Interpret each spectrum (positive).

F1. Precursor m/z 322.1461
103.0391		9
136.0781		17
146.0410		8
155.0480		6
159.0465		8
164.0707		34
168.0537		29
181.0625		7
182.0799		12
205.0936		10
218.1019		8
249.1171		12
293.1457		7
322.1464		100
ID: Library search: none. Formula: undetermined. Small ions: 103.0391 C4H7O3+. Retention time: 179 s.

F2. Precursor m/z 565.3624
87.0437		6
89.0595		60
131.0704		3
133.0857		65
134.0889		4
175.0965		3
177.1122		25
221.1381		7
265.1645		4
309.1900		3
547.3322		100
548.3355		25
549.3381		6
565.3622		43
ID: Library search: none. Formula: undetermined. Small ions: 89.0595 C4H9O2+, 87.0437 C4H7O2+. Commonly read as 89.0595 (polyethylene glycol unit), though other structures fit. Retention time: 171 s.

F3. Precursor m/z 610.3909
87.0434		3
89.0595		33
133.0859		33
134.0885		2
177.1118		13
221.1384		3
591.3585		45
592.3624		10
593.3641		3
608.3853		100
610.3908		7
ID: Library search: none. Formula: undetermined. Small ions: 89.0595 C4H9O2+. Commonly read as 89.0595 (polyethylene glycol unit), though other structures fit. Retention time: 178 s.

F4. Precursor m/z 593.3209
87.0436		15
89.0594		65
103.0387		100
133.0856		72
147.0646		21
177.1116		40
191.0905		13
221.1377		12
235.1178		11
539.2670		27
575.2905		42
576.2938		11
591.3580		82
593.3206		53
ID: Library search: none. Formula: undetermined. Small ions: 103.0387 C4H7O3+, 89.0594 C4H9O2+, 87.0436 C4H7O2+. Commonly read as 89.0594 (polyethylene glycol unit), though other structures fit. Retention time: 176 s.

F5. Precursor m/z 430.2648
87.0445		100 C4H7O2+
89.0592		14 C4H9O2+
116.0582		6
131.0818		8
133.0871		18
138.0736		6
177.1160		11
219.1230		14 C10H19O5+
220.1220		8
229.1554		8
237.1094		8
413.2382		90 C18H37O10+
414.2369		13
430.2647		48 precursor
ID: Best ion formula, uncertain: C18H40NO10+. This ion alone may not settle the call. Estimated probability 0.80. Retention time: 174 s.

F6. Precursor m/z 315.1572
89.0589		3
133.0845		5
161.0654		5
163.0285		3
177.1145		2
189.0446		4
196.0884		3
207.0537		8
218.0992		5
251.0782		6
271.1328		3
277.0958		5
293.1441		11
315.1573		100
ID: Best ion formula, uncertain: C19H23O4+. A better scan would help confirm this. Retention time: 178 s.

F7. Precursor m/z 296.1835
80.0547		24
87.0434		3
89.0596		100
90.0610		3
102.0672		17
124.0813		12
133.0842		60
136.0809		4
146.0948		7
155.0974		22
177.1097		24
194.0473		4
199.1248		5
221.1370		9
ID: Best ion formula, uncertain: C16H26NO4+. A better scan would help confirm this. Some main peaks are unassigned, so the spectrum may be mixed. Retention time: 178 s.

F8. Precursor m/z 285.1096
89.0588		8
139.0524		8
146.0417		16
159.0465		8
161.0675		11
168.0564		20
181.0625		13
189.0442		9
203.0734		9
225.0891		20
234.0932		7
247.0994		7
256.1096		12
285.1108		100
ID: Best ion formula, uncertain: C15H18NaO4+. A better scan would help confirm this. Retention time: 171 s.

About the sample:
Sample origin: Homo sapiens
Mass spectrometer: maXis
Study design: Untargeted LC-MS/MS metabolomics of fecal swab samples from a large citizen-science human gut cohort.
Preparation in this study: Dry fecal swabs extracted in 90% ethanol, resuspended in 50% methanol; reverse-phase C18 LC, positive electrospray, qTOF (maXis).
Extract: 90% ethanol, resuspended in 50% methanol
Material: feces
Study: AmericanGut3K dataset
